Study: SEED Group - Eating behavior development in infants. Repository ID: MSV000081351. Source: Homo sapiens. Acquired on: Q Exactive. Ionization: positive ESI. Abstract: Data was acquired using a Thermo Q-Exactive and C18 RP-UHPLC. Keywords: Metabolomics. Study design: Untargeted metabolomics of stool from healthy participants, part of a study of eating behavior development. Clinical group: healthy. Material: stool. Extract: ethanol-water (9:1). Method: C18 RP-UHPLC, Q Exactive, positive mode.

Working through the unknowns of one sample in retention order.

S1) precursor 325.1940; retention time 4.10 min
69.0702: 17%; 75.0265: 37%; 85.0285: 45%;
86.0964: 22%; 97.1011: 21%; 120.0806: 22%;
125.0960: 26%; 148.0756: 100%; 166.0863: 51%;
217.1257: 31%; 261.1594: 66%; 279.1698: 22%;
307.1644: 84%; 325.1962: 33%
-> Best ion formula, uncertain: C17H29N2O2S+. (p = 0.57).
Peak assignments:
- 325.1962 C17H29N2O2S+ (precursor)
- 261.1594 C15H21N2O2+
- 217.1257 C11H21O2S+
- 166.0863 C9H12NO2+
- 148.0756 C9H10NO+
- 125.0960 C8H13O+
- 120.0806 C8H10N+
- 97.1011 C7H13+
- 86.0964 C5H12N+
- 85.0285 C4H5O2+
- 75.0265 C3H7S+
- 69.0702 C5H9+

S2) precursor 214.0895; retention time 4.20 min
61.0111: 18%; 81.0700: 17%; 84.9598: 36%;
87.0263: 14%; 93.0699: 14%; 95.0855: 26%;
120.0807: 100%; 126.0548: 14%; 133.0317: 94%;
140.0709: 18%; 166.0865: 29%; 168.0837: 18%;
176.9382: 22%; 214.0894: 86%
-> C10H16NO2S+; most likely C10H15NO2S as [M+H]+. No structure assigned. (p = 0.79).
Peak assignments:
- 214.0894 C10H16NO2S+ (precursor)
- 168.0837 C9H14NS+
- 166.0865 C9H12NO2+
- 140.0709 C7H10NO2+
- 133.0317 C5H9O2S+
- 126.0548 C6H8NO2+
- 120.0807 C8H10N+
- 95.0855 C7H11+
- 93.0699 C7H9+
- 87.0263 C4H7S+
- 81.0700 C6H9+
- 61.0111 C2H5S+

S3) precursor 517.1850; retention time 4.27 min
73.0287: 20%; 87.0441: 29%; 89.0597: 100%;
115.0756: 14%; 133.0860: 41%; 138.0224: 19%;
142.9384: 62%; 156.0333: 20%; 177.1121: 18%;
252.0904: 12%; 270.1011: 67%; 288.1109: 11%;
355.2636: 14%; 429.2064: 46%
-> Small ions: 115.0756 C6H11O2+, 89.0597 C4H9O2+, 87.0441 C4H7O2+, 73.0287 C3H5O2+.

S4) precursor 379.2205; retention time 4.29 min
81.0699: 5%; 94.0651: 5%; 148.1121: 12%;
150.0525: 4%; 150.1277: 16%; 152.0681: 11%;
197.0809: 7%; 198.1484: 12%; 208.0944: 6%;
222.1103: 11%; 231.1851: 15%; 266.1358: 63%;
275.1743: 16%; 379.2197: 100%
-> C18H32N2NaO5+; most likely C18H32N2O5 as [M+Na]+. No structure assigned. Class: Carboxylic acids and derivatives. This ion alone may not settle the call. (p = 0.76).
Peak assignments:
- 379.2197 C18H32N2NaO5+ (precursor)
- 275.1743 C16H23N2O2+
- 266.1358 C12H21NNaO4+
- 231.1851 C15H23N2+
- 222.1103 C10H17NNaO3+
- 208.0944 C9H15NNaO3+
- 198.1484 C11H20NO2+
- 197.0809 C10H13O4+
- 152.0681 C6H11NNaO2+
- 150.1277 C10H16N+
- 150.0525 C6H9NNaO2+
- 148.1121 C10H14N+
- 94.0651 C6H8N+
- 81.0699 C6H9+

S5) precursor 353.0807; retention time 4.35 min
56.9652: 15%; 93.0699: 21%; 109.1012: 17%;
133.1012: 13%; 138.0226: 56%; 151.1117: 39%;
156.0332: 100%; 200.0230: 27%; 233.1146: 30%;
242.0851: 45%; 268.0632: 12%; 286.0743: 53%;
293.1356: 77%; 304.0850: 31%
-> Small ions: 151.1117 C10H15O+, 109.1012 C8H13+, 93.0699 C7H9+.

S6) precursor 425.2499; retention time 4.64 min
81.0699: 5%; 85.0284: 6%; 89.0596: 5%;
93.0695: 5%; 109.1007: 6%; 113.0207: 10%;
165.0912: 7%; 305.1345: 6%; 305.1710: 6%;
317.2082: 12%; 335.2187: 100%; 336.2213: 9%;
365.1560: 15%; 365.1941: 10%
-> Small ions: 109.1007 C8H13+, 85.0284 C4H5O2+. Formula candidates: C21H38NaO7+, score 0.18.

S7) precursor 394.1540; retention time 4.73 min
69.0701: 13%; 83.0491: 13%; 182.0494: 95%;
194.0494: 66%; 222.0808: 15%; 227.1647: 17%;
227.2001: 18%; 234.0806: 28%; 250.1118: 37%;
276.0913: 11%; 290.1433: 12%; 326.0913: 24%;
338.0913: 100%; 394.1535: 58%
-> Precursor loses C4H8 to 338.0913, C5H8 to 326.0913. Small ions: 83.0491 C5H7O+, 69.0701 C5H9+.

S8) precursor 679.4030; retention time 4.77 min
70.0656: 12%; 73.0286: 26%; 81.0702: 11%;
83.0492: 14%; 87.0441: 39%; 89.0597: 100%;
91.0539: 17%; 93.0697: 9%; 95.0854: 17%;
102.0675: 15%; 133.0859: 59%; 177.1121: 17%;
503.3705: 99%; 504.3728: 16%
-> Precursor loses C6H8O6 to 503.3705. Small ions: 95.0854 C7H11+, 93.0697 C7H9+, 91.0539 C7H7+, 89.0597 C4H9O2+, 87.0441 C4H7O2+, 83.0492 C5H7O+, 81.0702 C6H9+, 73.0286 C3H5O2+, 70.0656 C4H8N+.

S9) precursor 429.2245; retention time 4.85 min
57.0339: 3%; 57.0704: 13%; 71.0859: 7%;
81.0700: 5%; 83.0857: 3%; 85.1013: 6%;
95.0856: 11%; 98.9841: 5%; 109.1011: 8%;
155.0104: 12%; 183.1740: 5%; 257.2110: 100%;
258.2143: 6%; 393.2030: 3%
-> A weak lead: LPG 12:0, C18H37O9P, [M+H]+. (p = 0.65).
Peak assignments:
- 257.2110 C15H29O3+
- 183.1740 C12H23O+
- 155.0104 C3H8O5P+
- 109.1011 C8H13+
- 98.9841 H4O4P+
- 95.0856 C7H11+
- 85.1013 C6H13+
- 81.0700 C6H9+
- 71.0859 C5H11+
- 57.0704 C4H9+

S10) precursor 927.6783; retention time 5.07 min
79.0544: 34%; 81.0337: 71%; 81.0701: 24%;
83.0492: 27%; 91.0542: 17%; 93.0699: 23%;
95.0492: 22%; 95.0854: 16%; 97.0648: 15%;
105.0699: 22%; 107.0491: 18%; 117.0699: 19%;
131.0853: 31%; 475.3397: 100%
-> Small ions: 131.0853 C10H11+, 117.0699 C9H9+, 107.0491 C7H7O+, 105.0699 C8H9+, 97.0648 C6H9O+, 95.0854 C7H11+, 95.0492 C6H7O+, 93.0699 C7H9+, 91.0542 C7H7+, 83.0492 C5H7O+, 81.0701 C6H9+, 81.0337 C5H5O+, 79.0544 C6H7+.

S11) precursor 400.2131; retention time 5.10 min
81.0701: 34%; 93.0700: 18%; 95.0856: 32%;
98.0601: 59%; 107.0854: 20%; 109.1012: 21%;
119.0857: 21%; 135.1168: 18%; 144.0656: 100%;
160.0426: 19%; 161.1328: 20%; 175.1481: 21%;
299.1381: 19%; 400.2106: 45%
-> Small ions: 161.1328 C12H17+, 144.0656 C6H10NO3+, 135.1168 C10H15+, 119.0857 C9H11+, 109.1012 C8H13+, 107.0854 C8H11+, 98.0601 C5H8NO+, 95.0856 C7H11+, 93.0700 C7H9+, 81.0701 C6H9+. Formula candidates: C20H34NO5S+, score 0.32; C23H30NO5+, score 0.11.

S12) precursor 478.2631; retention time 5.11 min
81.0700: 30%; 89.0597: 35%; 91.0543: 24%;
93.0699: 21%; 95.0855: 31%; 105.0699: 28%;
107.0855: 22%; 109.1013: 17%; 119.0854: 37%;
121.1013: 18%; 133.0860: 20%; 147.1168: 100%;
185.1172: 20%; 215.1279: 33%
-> C22H40NO10+; most likely C22H36O10 as [M+NH4]+. No structure assigned. This scan alone may not settle the call. (p = 0.79).
Peak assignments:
- 215.1279 C11H19O4+
- 185.1172 C10H17O3+
- 147.1168 C11H15+
- 121.1013 C9H13+
- 119.0854 C9H11+
- 109.1013 C8H13+
- 107.0855 C8H11+
- 105.0699 C8H9+
- 95.0855 C7H11+
- 93.0699 C7H9+
- 91.0543 C7H7+
- 89.0597 C4H9O2+
- 81.0700 C6H9+

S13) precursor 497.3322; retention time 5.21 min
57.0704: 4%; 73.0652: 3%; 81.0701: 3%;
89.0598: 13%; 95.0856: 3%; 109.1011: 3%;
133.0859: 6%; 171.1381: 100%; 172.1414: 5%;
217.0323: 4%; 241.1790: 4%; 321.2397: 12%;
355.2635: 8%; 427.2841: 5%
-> C24H49O10+; most likely C24H48O10 as [M+H]+. No structure assigned. Class: Fatty Acyls. (p = 0.84).
Peak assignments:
- 171.1381 C10H19O2+
- 89.0598 C4H9O2+
Possible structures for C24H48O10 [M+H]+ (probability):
- 0.34 CCCCCCCC(=O)OCCOCCOCCOCCOCCOCCOCCOCCO
- 0.05 CCCCC(CC)C(=O)OCCOCCOCCOCCOCCOCCOCCOCCO
- 0.61 something else

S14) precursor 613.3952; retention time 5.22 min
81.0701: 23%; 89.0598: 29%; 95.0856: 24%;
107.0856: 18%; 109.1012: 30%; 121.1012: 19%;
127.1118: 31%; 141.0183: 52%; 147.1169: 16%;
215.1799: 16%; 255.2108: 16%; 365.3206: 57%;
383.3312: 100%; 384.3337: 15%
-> Best ion formula, uncertain: C33H57O10+. (p = 0.59).
Peak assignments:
- 383.3312 C27H43O+
- 255.2108 C19H27+
- 215.1799 C16H23+
- 147.1169 C11H15+
- 141.0183 C6H5O4+
- 127.1118 C8H15O+
- 121.1012 C9H13+
- 109.1012 C8H13+
- 107.0856 C8H11+
- 95.0856 C7H11+
- 89.0598 C4H9O2+
- 81.0701 C6H9+

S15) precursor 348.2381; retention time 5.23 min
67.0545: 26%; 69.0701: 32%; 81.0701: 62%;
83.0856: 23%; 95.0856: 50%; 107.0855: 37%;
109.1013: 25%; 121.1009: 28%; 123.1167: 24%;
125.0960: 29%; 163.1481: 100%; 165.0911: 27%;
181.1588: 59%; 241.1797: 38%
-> C17H34NO6+; most likely C17H30O6 as [M+NH4]+. No structure assigned. (p = 0.72).
Peak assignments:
- 241.1797 C14H25O3+
- 181.1588 C12H21O+
- 165.0911 C10H13O2+
- 163.1481 C12H19+
- 125.0960 C8H13O+
- 123.1167 C9H15+
- 121.1009 C9H13+
- 109.1013 C8H13+
- 107.0855 C8H11+
- 95.0856 C7H11+
- 83.0856 C6H11+
- 81.0701 C6H9+
- 69.0701 C5H9+
- 67.0545 C5H7+

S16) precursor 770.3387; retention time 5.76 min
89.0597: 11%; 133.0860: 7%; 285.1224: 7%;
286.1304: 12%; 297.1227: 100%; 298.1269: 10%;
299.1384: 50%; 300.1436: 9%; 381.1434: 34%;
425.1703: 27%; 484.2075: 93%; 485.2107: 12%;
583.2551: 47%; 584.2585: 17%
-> Best ion formula, uncertain: C41H48N5O10+. (p = 0.57).
Peak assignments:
- 484.2075 C25H30N3O7+
- 425.1703 C23H25N2O6+
- 381.1434 C21H21N2O5+
- 299.1384 C17H19N2O3+
- 297.1227 C17H17N2O3+
- 286.1304 C14H16N5O2+
- 285.1224 C16H17N2O3+

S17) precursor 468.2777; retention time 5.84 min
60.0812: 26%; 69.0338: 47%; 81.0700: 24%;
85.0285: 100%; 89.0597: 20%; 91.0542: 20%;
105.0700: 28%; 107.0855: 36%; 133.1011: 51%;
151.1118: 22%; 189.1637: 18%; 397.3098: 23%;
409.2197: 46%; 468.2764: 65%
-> Formula candidates: C25H42NO5S+, score 0.74; C21H42NO10+, score 0.10. If C25H42NO5S+: peaks explained: 189.1637 C14H21+, 151.1118 C10H15O+, 107.0855 C8H11+, 105.0700 C8H9+, 91.0542 C7H7+, 85.0285 C4H5O2+, 81.0700 C6H9+, 69.0338 C4H5O+, 60.0812 C3H10N+.

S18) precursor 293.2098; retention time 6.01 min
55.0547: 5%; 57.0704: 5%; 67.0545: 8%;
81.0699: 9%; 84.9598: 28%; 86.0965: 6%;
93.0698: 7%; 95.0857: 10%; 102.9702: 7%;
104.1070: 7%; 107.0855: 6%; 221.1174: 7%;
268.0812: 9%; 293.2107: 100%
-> Small ions: 107.0855 C8H11+, 104.1070 C5H14NO+, 95.0857 C7H11+, 93.0698 C7H9+, 86.0965 C5H12N+, 81.0699 C6H9+, 67.0545 C5H7+, 57.0704 C4H9+, 55.0547 C4H7+.

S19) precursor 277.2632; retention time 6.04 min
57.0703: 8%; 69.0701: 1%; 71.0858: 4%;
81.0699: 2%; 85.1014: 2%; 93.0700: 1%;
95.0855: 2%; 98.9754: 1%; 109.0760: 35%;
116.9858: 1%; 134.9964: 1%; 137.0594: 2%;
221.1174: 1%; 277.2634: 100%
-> C18H33N2+; most likely C18H32N2 as [M+H]+. No structure assigned. (p = 0.77).
Peak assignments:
- 277.2634 C18H33N2+ (precursor)
- 109.0760 C6H9N2+
- 95.0855 C7H11+
- 93.0700 C7H9+
- 85.1014 C6H13+
- 81.0699 C6H9+
- 71.0858 C5H11+
- 57.0703 C4H9+

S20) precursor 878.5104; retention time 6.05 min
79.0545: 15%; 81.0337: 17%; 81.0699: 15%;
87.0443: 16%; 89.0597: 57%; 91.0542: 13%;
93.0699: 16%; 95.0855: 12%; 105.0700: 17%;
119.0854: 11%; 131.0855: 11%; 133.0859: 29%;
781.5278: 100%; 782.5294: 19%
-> Small ions: 131.0855 C10H11+, 119.0854 C9H11+, 105.0700 C8H9+, 95.0855 C7H11+, 93.0699 C7H9+, 91.0542 C7H7+, 89.0597 C4H9O2+, 87.0443 C4H7O2+, 81.0699 C6H9+, 81.0337 C5H5O+, 79.0545 C6H7+.

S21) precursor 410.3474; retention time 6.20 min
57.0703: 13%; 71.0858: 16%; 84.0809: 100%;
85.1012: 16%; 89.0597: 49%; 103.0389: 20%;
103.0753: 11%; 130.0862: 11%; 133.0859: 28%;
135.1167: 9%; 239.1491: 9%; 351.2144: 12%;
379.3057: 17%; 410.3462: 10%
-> Precursor loses CH5N to 379.3057. Small ions: 135.1167 C10H15+, 130.0862 C6H12NO2+, 103.0753 C5H11O2+, 103.0389 C4H7O3+, 89.0597 C4H9O2+, 85.1012 C6H13+, 84.0809 C5H10N+, 71.0858 C5H11+, 57.0703 C4H9+.

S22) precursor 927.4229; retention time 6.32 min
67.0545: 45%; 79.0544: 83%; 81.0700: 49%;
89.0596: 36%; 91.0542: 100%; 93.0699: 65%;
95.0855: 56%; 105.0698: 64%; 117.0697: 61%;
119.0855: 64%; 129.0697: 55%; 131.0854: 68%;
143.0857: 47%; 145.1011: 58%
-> Small ions: 145.1011 C11H13+, 143.0857 C11H11+, 131.0854 C10H11+, 129.0697 C10H9+, 119.0855 C9H11+, 117.0697 C9H9+, 105.0698 C8H9+, 95.0855 C7H11+, 93.0699 C7H9+, 91.0542 C7H7+, 89.0596 C4H9O2+, 81.0700 C6H9+, 79.0544 C6H7+, 67.0545 C5H7+.

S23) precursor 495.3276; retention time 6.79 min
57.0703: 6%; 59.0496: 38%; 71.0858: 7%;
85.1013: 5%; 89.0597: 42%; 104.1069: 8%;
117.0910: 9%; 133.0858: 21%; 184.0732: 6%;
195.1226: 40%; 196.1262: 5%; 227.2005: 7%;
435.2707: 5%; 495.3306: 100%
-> Small ions: 117.0910 C6H13O2+, 104.1069 C5H14NO+, 89.0597 C4H9O2+, 85.1013 C6H13+, 71.0858 C5H11+, 59.0496 C3H7O+, 57.0703 C4H9+. Formula candidates: C23H47N2O9+, score 0.28.

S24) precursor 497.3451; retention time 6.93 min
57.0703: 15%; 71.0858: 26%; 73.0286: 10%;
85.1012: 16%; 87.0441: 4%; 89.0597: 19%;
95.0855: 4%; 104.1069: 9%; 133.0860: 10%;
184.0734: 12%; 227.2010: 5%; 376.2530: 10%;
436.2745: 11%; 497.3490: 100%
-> Small ions: 104.1069 C5H14NO+, 95.0855 C7H11+, 89.0597 C4H9O2+, 87.0441 C4H7O2+, 85.1012 C6H13+, 73.0286 C3H5O2+, 71.0858 C5H11+, 57.0703 C4H9+.

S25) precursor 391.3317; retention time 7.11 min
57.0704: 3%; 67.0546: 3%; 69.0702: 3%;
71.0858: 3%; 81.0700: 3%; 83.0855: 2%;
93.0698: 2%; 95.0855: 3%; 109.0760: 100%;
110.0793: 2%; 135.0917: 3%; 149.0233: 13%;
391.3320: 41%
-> Best ion formula, uncertain: C27H44Na+. This ion alone may not settle the call. Much of the strong signal is not assigned to this ion.

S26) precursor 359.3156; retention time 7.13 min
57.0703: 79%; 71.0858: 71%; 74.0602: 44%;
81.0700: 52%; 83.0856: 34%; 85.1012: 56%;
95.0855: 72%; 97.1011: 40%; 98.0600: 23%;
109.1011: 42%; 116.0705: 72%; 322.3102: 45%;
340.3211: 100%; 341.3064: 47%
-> Composition C21H43O4+; not identified further. (p = 1.00).
Peak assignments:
- 341.3064 C21H41O3+
- 109.1011 C8H13+
- 97.1011 C7H13+
- 95.0855 C7H11+
- 85.1012 C6H13+
- 83.0856 C6H11+
- 81.0700 C6H9+
- 71.0858 C5H11+
- 57.0703 C4H9+

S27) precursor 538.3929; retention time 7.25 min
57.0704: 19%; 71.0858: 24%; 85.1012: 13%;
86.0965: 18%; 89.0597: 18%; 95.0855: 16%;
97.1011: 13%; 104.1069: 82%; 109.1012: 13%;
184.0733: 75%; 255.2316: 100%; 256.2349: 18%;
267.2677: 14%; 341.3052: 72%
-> Small ions: 109.1012 C8H13+, 104.1069 C5H14NO+, 97.1011 C7H13+, 95.0855 C7H11+, 89.0597 C4H9O2+, 86.0965 C5H12N+, 85.1012 C6H13+, 71.0858 C5H11+, 57.0704 C4H9+. Formula candidates: C31H56NO4S+, score 0.15.

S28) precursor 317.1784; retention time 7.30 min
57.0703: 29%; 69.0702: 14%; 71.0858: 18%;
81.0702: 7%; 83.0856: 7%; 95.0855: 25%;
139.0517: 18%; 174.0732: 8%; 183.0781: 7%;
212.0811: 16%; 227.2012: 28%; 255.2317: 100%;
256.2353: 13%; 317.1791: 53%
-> Small ions: 95.0855 C7H11+, 83.0856 C6H11+, 81.0702 C6H9+, 71.0858 C5H11+, 69.0702 C5H9+, 57.0703 C4H9+.

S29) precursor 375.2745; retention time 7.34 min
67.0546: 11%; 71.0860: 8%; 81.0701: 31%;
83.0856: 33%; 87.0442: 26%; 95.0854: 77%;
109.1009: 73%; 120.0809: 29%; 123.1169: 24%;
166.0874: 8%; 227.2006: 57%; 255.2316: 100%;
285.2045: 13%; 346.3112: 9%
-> Formula candidates: C20H39O6+, score 0.53; C21H35N4O2+, score 0.34. The first would be C20H38O6 as [M+H]+. If C20H39O6+: fragments: 285.2045 C16H29O4+, 255.2316 C16H31O2+, 227.2006 C14H27O2+, 123.1169 C9H15+, 109.1009 C8H13+, 95.0854 C7H11+, 87.0442 C4H7O2+, 83.0856 C6H11+, 81.0701 C6H9+, 71.0860 C5H11+, 67.0546 C5H7+.
